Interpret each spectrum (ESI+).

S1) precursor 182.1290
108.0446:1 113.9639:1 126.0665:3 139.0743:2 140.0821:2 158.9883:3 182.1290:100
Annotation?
Tentative composition C9H16N3O+. Energy setting: 15.
Annotated peaks: 108.0446 C6H6NO+ loss of C3H10N2 | 126.0665 C5H8N3O+ loss of C4H8 | 139.0743 C6H9N3O+• | 140.0821 C6H10N3O+ loss of C3H6 | 182.1290 C9H16N3O+ (precursor)

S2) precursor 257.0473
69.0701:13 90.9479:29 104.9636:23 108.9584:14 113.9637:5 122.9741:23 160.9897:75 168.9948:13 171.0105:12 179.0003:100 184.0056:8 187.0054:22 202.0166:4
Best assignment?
Reads as iron adduct ion (FeC10H17O4+). Energy setting: 40.

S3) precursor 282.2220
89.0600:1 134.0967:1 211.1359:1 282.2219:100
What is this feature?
C20H28N+; most likely C20H27N as [M+H]+. No structure assigned. Energy setting: 25.
Annotated peaks: 134.0967 C9H12N+ | 211.1359 C15H17N+• | 282.2219 C20H28N+ (precursor)

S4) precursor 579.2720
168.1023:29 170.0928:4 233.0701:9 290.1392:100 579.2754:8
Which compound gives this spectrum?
The ion at 290.1392 would be the monomer if this is a proton-bound dimer. Low-mass fragments fit 168.1023 C9H14NO2+. Energy setting: 30.

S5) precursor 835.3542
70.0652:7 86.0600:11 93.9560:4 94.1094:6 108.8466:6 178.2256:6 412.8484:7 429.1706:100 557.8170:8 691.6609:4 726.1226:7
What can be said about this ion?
Low-mass fragments fit 86.0600 C4H8NO+, 70.0652 C4H8N+. Energy setting: 50.

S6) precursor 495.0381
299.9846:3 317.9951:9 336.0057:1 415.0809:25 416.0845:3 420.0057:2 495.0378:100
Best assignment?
Neutral losses: SO3 to 415.0809. Candidate ion formulas, none certain: C16H19N2O12S2+ (score 0.12, explains 88%). Energy setting: 10.

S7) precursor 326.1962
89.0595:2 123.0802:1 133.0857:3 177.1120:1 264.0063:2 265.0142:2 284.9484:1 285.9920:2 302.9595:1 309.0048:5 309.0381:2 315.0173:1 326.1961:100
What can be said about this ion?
Tentative composition C17H28NO5+. This spectrum alone may not be enough to confirm it. Energy setting: 10.

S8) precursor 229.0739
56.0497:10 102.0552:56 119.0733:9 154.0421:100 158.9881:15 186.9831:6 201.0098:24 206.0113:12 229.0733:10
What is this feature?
Tentative composition C10H14ClN2O2+. Energy setting: 20.
Annotated peaks: 56.0497 C3H6N+ | 102.0552 C4H8NO2+ | 154.0421 C8H9ClN+ loss of C2H5NO2 | 229.0733 C10H14ClN2O2+ (precursor)

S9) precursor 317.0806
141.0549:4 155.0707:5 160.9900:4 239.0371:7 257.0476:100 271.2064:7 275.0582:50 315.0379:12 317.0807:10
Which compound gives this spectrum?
Candidate ion formulas, none certain: C15H14ClN4O2+ (score 0.10, explains 58%). Energy setting: 20.

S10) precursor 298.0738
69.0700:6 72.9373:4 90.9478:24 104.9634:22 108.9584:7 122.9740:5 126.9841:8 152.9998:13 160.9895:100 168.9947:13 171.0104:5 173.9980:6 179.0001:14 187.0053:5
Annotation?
Reads as iron adduct ion (FeC12H20NO4+). Energy setting: 50.

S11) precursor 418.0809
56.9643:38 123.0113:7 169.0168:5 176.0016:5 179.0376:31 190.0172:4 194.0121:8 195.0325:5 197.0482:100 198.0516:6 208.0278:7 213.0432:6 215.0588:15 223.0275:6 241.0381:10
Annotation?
Tentative composition C16H20NO10S+. Energy setting: 50.
Annotated peaks: 123.0113 C3H7O3S+ | 169.0168 C4H9O5S+ | 176.0016 C5H6NO4S+ | 179.0376 C6H11O4S+ | 190.0172 C6H8NO4S+ | 194.0121 C5H8NO5S+ | 195.0325 C6H11O5S+ | 197.0482 C6H13O5S+ | 208.0278 C6H10NO5S+ | 213.0432 C6H13O6S+ | 215.0588 C6H15O6S+ | 223.0275 C7H11O6S+ | 241.0381 C7H13O7S+

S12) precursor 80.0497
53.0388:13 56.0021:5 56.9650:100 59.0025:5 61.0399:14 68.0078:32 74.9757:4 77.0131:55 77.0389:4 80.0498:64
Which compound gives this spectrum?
The ion is C5H6N+. Some main peaks are unassigned, so the spectrum may be mixed. Energy setting: 30.

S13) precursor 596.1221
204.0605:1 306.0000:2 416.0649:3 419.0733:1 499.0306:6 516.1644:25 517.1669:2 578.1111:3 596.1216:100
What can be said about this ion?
Neutral losses: H2O to 578.1111, SO3 to 516.1644. Candidate ion formulas, none certain: C21H30N3O13S2+ (score 0.67, explains 85%). Top candidate: [M+H]+ of C21H29N3O13S2. Assuming C21H30N3O13S2+: main product ions: 578.1111 C21H28N3O12S2+, 516.1644 C21H30N3O10S+. Energy setting: 10.

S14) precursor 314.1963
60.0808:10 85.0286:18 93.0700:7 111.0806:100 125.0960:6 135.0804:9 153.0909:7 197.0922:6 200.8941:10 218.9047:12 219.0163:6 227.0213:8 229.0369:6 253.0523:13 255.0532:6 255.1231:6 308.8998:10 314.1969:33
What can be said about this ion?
C16H28NO5+; most likely C16H27NO5 as [M+H]+. No structure assigned. Energy setting: 30.
Annotated peaks: 60.0808 C3H10N+ | 85.0286 C4H5O2+ | 93.0700 C7H9+ | 111.0806 C7H11O+ | 125.0960 C8H13O+ | 135.0804 C9H11O+ | 153.0909 C9H13O2+ | 255.1231 C13H19O5+ loss of C3H9N | 314.1969 C16H28NO5+ (precursor)

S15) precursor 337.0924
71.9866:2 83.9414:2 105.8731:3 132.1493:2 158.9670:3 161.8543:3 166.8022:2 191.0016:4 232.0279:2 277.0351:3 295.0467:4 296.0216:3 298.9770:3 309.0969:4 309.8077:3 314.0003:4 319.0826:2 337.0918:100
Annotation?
Tentative composition C16H17O8+. A better scan would help confirm this. Energy setting: 10.

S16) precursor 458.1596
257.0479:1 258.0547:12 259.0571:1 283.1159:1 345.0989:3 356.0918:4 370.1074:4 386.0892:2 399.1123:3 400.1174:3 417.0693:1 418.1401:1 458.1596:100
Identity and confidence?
Candidate ion formulas, none certain: C19H28N3O8S+ (score 0.44, explains 86%). Energy setting: 10.

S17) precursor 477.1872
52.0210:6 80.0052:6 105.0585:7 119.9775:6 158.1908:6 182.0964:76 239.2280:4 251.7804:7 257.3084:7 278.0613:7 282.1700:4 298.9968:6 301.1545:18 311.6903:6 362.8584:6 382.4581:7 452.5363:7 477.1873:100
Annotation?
Neutral losses: C6H8O6 to 301.1545. Low-mass fragments fit 158.1908 C10H24N+. Energy setting: 10.

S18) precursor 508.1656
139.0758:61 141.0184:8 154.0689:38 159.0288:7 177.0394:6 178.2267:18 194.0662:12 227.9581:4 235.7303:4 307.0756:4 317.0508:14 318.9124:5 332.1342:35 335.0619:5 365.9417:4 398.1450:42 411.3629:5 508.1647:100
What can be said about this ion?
The ion is C20H30NO14+. Likely class: Organooxygen compounds. A better scan would help confirm this. Energy setting: 10.
Annotated peaks: 139.0758 C8H11O2+ | 141.0184 C6H5O4+ | 159.0288 C6H7O5+ | 177.0394 C6H9O6+ | 194.0662 C6H12NO6+ | 317.0508 C12H13O10+ | 332.1342 C14H22NO8+ | 335.0619 C12H15O11+ | 398.1450 C18H24NO9+ | 508.1647 C20H30NO14+ (precursor)

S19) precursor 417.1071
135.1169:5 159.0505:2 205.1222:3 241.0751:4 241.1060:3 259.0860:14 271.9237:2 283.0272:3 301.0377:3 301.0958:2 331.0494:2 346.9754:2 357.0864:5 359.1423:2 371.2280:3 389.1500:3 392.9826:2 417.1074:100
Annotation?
Neutral losses: C2H4O2 to 357.0864, C6H8O6 to 241.0751. Low-mass fragments fit 135.1169 C10H15+. Energy setting: 15.

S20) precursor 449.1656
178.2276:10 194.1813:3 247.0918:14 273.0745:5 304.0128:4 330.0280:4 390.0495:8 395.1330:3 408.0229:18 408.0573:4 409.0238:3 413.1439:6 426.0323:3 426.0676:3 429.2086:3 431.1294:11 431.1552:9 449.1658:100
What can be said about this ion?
Neutral losses: H2O to 431.1552, 2 H2O to 413.1439, 3 H2O to 395.1330. Energy setting: 15.

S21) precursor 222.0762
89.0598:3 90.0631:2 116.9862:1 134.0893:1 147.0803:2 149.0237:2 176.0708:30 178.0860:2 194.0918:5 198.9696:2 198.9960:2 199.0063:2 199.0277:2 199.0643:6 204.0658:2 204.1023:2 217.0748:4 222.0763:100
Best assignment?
C11H12NO4+; most likely C11H11NO4 as [M+H]+. No structure assigned. Energy setting: 20.
Annotated peaks: 147.0803 C10H11O+ loss of CHNO3 | 149.0237 C8H5O3+ loss of C3H7NO | 176.0708 C10H10NO2+ loss of CH2O2 | 178.0860 C10H12NO2+ loss of CO2 | 204.0658 C11H10NO3+ loss of H2O | 222.0763 C11H12NO4+ (precursor)

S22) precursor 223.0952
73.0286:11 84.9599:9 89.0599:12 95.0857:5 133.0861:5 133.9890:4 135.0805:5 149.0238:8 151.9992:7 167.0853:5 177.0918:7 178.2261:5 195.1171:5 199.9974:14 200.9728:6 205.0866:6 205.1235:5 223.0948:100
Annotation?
Tentative composition C10H16NaO4+. A better scan would help confirm this. Energy setting: 20.

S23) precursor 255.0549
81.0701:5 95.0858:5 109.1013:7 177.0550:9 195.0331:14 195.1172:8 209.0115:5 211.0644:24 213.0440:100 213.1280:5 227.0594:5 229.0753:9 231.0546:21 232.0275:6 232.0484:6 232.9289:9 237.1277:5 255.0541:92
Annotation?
Neutral losses: C2H2O to 213.0440, CO2 to 211.0644, C2H4O2 to 195.0331. Low-mass fragments fit 95.0858 C7H11+. Candidate ion formulas, none certain: C8H17O5P2+ (score 0.31, explains 38%); C9H11N4O3S+ (score 0.19, explains 34%). Energy setting: 20.

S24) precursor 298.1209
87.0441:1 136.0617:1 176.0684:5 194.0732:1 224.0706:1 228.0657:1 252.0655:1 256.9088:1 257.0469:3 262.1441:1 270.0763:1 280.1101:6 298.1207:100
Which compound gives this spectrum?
Neutral losses: H2O to 280.1101, HCl to 262.1441. Low-mass fragments fit 87.0441 C4H7O2+. Energy setting: 20.

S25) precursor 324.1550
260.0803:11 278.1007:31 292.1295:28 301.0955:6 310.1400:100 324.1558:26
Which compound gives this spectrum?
Tentative composition C15H22N3O5+. A better scan would help confirm this. Energy setting: 20.
Annotated peaks: 260.0803 C13H12N2O4+• | 292.1295 C14H18N3O4+ loss of CH4O | 310.1400 C14H20N3O5+ loss of CH2 | 324.1558 C15H22N3O5+ (precursor)

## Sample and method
Species named by the depositors: Homo sapiens
Project: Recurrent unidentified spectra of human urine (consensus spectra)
